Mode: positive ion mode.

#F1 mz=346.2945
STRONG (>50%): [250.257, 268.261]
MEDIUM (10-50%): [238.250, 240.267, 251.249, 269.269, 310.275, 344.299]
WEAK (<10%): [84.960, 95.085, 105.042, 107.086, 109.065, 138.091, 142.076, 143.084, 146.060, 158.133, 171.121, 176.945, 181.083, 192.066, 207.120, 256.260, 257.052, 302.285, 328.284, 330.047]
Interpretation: Tentative composition C19H40NO4+. It comes off at 375 s.

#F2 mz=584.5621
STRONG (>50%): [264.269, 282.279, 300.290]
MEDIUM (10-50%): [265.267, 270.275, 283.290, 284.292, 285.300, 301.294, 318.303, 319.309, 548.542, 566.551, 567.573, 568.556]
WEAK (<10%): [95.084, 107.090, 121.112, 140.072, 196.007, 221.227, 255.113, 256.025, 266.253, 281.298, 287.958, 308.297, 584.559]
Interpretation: C36H74NO4+; most likely C36H73NO4 as [M+H]+. No structure assigned. (p = 0.78). It comes off at 642 s.

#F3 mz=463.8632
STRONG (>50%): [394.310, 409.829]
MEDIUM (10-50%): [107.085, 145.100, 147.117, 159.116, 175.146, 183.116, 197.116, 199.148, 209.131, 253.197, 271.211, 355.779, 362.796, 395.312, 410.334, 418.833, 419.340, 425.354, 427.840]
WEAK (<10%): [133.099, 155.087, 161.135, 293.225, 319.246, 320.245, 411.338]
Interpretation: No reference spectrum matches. No formula scored well. Low-mass fragments fit 159.116 C12H15+, 107.085 C8H11+. It comes off at 328 s.

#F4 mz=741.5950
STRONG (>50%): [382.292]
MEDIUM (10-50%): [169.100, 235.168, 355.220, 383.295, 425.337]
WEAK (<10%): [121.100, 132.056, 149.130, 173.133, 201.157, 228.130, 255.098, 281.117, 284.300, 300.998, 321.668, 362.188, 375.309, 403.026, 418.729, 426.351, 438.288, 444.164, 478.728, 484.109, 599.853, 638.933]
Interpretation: Tentatively the lipid Cer 20:0;O3 (C20H41NO4, [2M+Na]+). Another ion of the same compound would help confirm this. (p = 0.63). It comes off at 398 s.

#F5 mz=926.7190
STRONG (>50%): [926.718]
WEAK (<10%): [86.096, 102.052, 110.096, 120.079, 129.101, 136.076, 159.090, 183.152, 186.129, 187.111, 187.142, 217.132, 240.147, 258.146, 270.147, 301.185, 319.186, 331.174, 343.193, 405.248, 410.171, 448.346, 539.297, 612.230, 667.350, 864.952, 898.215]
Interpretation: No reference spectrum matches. No formula scored well. Low-mass fragments fit 136.076 C8H10NO+, 110.096 C7H12N+, 86.096 C5H12N+. Possible markers: 136.076 (tyrosine immonium), 86.096 (leucine or isoleucine immonium). It comes off at 328 s.

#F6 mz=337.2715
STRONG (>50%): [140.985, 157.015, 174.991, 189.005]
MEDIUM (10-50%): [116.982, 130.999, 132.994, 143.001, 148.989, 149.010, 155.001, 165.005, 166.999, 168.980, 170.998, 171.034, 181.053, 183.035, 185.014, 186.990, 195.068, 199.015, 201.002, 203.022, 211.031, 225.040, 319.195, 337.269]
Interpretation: The ion is C19H38NaO3+. Another ion of the same compound would help confirm this. Some main peaks are unassigned, so the spectrum may be mixed. It comes off at 478 s.

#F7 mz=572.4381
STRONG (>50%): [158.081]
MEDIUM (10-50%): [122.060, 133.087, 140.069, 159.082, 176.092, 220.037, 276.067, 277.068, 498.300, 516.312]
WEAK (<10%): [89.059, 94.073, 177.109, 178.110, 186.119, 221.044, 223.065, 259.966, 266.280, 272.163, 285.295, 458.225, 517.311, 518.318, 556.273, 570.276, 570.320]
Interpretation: Tentative composition C28H62NO10+. The call may need more than this one scan. (p = 0.61). It comes off at 392 s.

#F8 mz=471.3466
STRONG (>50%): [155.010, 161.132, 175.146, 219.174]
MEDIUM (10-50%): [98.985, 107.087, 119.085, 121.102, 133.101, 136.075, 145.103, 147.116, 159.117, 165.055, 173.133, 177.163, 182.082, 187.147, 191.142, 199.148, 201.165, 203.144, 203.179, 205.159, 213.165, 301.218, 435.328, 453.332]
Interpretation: Assigned ions: 219.174 C15H23O+, 161.132 C12H17+. C30H47O4+; most likely C30H46O4 as [M+H]+. No structure assigned. It comes off at 433 s.

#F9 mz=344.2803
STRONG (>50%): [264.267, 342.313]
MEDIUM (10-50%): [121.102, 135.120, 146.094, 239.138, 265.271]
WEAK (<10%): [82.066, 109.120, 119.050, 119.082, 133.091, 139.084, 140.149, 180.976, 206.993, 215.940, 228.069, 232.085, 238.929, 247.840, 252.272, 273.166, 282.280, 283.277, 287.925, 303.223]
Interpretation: Tentative composition C19H38NO4+. This scan alone may not settle the call. It comes off at 417 s.

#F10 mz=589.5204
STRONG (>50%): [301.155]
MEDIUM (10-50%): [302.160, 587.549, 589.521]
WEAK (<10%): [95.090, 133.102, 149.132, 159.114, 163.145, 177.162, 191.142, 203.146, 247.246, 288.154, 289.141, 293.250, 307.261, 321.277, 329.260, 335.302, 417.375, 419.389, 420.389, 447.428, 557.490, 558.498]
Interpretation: The ion is C38H69O4+. This scan alone may not settle the call. Some main peaks are unassigned, so the spectrum may be mixed. It comes off at 533 s.

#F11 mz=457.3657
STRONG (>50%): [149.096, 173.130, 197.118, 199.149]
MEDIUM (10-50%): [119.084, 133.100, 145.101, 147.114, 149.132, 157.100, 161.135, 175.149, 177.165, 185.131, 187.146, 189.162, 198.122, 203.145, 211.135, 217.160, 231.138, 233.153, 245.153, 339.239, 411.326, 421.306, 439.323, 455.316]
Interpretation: The ion is C30H49O3+. This scan alone may not settle the call. It comes off at 393 s.

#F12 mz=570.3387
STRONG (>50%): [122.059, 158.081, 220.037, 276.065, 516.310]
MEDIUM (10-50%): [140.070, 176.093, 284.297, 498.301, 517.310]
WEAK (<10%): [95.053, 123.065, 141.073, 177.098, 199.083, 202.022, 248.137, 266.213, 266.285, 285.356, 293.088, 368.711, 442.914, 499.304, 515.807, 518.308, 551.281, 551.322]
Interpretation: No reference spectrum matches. No formula scored well. Low-mass fragments fit 158.081 C7H12NO3+, 140.070 C7H10NO2+. It comes off at 393 s.

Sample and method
Sample origin: Mus musculus
Instrument: impact
Health: healthy
Extract: methanol-water (1:1)
Method: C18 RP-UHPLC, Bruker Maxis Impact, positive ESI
Material: caecum tissue
Title: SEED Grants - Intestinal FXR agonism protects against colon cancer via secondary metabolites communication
Keywords: SEED Grants, Mouse, GNPS, Metabolomics
Repository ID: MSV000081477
